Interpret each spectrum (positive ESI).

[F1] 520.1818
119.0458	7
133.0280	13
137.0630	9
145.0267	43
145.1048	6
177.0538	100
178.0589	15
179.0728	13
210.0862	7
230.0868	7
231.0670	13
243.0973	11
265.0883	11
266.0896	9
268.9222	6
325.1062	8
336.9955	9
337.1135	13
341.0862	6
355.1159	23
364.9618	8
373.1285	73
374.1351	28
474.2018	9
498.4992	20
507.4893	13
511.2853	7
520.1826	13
C25H30NO11+; most likely C25H29NO11 as [M+H]+. No structure assigned. Class: Carboxylic acids and derivatives. A better scan would help confirm this. Estimated probability 0.90. Retention time: 2.1 min.
Chance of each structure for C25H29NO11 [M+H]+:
- 0.19 COc1cc(C(O)C(CO)Oc2ccc(C=CC(=O)NC(CCC(=O)O)C(=O)O)cc2OC)ccc1O (in silico)
- 0.81 other

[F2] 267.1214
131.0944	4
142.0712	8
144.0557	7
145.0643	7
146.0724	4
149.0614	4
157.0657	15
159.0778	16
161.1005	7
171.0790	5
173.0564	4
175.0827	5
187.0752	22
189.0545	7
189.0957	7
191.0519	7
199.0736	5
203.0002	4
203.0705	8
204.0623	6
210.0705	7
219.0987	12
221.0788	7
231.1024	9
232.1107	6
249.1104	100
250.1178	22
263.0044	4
Losses from the precursor: H2O to 249.1104. C14H19O5+; most likely C14H18O5 as [M+H]+. No structure assigned. A better scan would help confirm this. Estimated probability 0.91. Retention time: 2.2 min.

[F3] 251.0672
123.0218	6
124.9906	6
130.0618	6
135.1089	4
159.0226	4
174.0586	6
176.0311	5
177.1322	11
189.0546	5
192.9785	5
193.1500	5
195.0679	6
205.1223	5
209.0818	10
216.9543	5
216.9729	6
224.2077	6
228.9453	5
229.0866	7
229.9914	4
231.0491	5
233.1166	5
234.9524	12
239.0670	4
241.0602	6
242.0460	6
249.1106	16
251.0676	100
Ion formula C14H12NaO3+; adduct and structure open. Another ion of the same compound would help confirm this. Retention time: 2.2 min.

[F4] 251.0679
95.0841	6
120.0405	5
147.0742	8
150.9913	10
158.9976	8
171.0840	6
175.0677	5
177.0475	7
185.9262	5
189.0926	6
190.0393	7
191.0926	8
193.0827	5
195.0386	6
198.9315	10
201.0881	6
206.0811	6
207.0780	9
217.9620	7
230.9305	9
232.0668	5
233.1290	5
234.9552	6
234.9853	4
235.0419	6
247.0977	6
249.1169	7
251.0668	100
Losses from the precursor: CO2 to 207.0780. Best ion formula, uncertain: C14H12NaO3+. Another ion of the same compound would help confirm this. Retention time: 2.2 min.

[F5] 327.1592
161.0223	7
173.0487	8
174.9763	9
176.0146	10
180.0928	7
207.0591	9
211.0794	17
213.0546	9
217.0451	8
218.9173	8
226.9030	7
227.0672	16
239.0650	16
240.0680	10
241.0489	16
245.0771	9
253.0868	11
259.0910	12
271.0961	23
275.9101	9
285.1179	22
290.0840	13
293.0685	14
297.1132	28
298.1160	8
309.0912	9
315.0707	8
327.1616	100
Losses from the precursor: C4H8 to 271.0961. C20H23O4+; most likely C20H22O4 as [M+H]+. No structure assigned. Retention time: 2.2 min.

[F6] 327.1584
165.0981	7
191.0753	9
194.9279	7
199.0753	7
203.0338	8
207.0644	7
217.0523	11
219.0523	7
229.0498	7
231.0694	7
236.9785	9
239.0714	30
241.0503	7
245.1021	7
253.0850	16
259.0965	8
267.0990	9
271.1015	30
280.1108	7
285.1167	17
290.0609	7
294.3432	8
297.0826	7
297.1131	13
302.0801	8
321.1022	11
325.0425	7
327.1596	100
Losses from the precursor: C5H8 to 259.0965. C20H23O4+; most likely C20H22O4 as [M+H]+. No structure assigned. Retention time: 2.2 min.

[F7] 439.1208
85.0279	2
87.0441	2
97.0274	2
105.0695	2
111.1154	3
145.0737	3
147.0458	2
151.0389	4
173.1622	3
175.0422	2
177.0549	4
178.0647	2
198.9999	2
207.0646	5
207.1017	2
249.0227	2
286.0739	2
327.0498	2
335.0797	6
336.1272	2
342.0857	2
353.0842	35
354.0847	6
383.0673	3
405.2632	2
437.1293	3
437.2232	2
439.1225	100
C18H24NaO11+; most likely C18H24O11 as [M+Na]+. No structure assigned. Class: Tannins. A better scan would help confirm this. Estimated probability 0.90. Retention time: 2.3 min.
Chance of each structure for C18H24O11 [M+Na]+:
- 0.17 COc1cc(C(=O)OCC2OC(OC(C)(C)C(=O)O)C(O)C(O)C2O)ccc1O (in silico)
- 0.83 other

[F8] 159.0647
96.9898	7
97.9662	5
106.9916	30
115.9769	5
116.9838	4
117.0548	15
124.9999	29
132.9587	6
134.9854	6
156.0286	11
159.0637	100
Losses from the precursor: C2H2O to 117.0548. Best ion formula, uncertain: C7H11O4+. A better scan would help confirm this. Retention time: 2.4 min.

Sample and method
Organism: Citrus sinensis
Acquired on: maXis 4G
Preparation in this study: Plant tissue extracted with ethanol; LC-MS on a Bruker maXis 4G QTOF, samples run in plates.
Strain: Ruby Red
Health: Unclassified
Hlb disease rating: 2.5
Material: Budwood
Genotype: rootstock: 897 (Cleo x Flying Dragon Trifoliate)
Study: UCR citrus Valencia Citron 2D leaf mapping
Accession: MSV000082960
